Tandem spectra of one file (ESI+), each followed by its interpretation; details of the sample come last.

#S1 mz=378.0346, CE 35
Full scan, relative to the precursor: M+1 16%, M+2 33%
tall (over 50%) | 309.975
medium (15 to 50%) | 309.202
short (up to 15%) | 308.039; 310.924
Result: Likely inorganic or metal-containing ion. Eluted at 33.7 min.

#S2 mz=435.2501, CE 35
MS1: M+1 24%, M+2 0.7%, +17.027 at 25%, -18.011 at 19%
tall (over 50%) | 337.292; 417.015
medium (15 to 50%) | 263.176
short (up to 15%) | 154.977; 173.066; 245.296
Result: Best ion formula, uncertain: C21H40O7P+. This scan alone may not settle the call. Some main peaks are unassigned, so the spectrum may be mixed. Eluted at 33.7 min.

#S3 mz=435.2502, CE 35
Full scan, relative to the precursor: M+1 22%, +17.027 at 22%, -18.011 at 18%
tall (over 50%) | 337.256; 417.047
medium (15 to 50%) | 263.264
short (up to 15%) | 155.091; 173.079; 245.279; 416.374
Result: Best ion formula, uncertain: C21H40O7P+. This scan alone may not settle the call. Eluted at 33.7 min.

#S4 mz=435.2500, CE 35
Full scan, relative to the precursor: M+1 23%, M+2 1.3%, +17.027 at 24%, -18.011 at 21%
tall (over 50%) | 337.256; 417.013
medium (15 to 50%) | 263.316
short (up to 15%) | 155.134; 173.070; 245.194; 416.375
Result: Best ion formula, uncertain: C21H40O7P+. This scan alone may not settle the call. Eluted at 33.7 min.

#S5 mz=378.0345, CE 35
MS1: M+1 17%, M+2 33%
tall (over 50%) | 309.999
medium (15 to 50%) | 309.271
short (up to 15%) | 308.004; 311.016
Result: Likely inorganic or metal-containing ion. This scan alone may not settle the call. Eluted at 33.7 min.

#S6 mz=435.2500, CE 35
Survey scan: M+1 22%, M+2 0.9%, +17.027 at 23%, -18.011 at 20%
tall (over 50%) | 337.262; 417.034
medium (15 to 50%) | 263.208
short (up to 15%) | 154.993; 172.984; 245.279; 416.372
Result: Best ion formula, uncertain: C21H40O7P+. This scan alone may not settle the call. Some main peaks are unassigned, so the spectrum may be mixed. Eluted at 33.8 min.

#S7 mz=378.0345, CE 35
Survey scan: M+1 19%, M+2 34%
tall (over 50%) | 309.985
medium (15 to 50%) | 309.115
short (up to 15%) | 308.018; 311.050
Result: Likely inorganic or metal-containing ion. This scan alone may not settle the call. Eluted at 33.8 min.

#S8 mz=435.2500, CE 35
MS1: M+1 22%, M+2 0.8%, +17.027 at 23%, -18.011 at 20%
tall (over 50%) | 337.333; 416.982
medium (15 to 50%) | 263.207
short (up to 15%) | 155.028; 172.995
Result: Best ion formula, uncertain: C21H40O7P+. This scan alone may not settle the call. Some main peaks are unassigned, so the spectrum may be mixed. Eluted at 33.8 min.

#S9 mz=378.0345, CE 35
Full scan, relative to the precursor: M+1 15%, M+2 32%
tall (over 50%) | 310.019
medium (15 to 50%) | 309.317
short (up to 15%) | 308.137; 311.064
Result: Likely inorganic or metal-containing ion. This scan alone may not settle the call. Eluted at 33.8 min.

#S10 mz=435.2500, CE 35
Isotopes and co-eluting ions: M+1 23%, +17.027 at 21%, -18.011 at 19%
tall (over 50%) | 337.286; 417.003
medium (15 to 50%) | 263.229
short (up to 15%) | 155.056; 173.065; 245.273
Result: Best ion formula, uncertain: C21H40O7P+. This scan alone may not settle the call. Some main peaks are unassigned, so the spectrum may be mixed. Eluted at 33.8 min.

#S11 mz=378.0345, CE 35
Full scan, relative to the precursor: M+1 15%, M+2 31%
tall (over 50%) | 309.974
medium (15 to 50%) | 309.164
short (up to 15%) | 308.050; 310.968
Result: Likely inorganic or metal-containing ion. This scan alone may not settle the call. Eluted at 33.8 min.

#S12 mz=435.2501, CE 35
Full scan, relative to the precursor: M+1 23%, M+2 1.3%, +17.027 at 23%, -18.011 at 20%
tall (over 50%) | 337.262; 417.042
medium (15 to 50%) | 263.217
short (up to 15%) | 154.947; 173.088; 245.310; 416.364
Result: Best ion formula, uncertain: C21H40O7P+. This scan alone may not settle the call. Some main peaks are unassigned, so the spectrum may be mixed. Eluted at 33.9 min.

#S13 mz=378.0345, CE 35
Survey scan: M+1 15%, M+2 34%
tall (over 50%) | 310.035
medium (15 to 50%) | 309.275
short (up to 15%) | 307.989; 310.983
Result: Likely inorganic or metal-containing ion. This scan alone may not settle the call. Eluted at 33.9 min.

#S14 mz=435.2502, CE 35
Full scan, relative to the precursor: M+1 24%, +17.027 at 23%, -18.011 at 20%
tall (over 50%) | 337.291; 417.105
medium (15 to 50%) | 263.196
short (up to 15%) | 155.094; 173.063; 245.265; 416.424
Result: Best ion formula, uncertain: C21H40O7P+. This scan alone may not settle the call. Some main peaks are unassigned, so the spectrum may be mixed. Eluted at 33.9 min.

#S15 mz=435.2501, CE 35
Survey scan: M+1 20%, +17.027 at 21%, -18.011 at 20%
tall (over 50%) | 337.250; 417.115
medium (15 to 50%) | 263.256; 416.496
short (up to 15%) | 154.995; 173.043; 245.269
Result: A weak lead: LPA 18:2, C21H39O7P, [M+H]+. This scan alone may not settle the call. Eluted at 33.9 min.
Annotated peaks: 337.250 C17H38O4P+

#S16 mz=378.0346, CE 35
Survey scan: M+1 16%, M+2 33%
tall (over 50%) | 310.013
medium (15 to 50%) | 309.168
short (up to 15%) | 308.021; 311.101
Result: Likely inorganic or metal-containing ion. This scan alone may not settle the call. Eluted at 33.9 min.

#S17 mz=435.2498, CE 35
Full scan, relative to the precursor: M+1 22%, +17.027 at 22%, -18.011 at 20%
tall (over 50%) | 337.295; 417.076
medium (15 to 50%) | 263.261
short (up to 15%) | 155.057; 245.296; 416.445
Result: Best ion formula, uncertain: C21H40O7P+. This scan alone may not settle the call. Some main peaks are unassigned, so the spectrum may be mixed. Eluted at 33.9 min.

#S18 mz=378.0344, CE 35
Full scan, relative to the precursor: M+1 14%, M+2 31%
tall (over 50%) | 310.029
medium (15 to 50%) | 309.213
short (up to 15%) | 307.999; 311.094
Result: Likely inorganic or metal-containing ion. This scan alone may not settle the call. Eluted at 33.9 min.

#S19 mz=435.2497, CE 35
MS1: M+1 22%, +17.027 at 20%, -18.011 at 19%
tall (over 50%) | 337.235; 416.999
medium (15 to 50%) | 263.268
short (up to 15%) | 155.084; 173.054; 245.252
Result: A weak lead: LPA 18:2, C21H39O7P, [M+H]+. This scan alone may not settle the call. Eluted at 34.0 min.
Annotated peaks: 337.235 C20H33O4+

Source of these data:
Listed for the study as a whole: Jatropha curcas, blank sample
Instrument: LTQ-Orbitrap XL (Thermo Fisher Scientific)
This injection: organism: Jatropha curcas; isolate: KDRI2022_SE15_JC0002; dev stage: stage 2; tissue: fruit
Study: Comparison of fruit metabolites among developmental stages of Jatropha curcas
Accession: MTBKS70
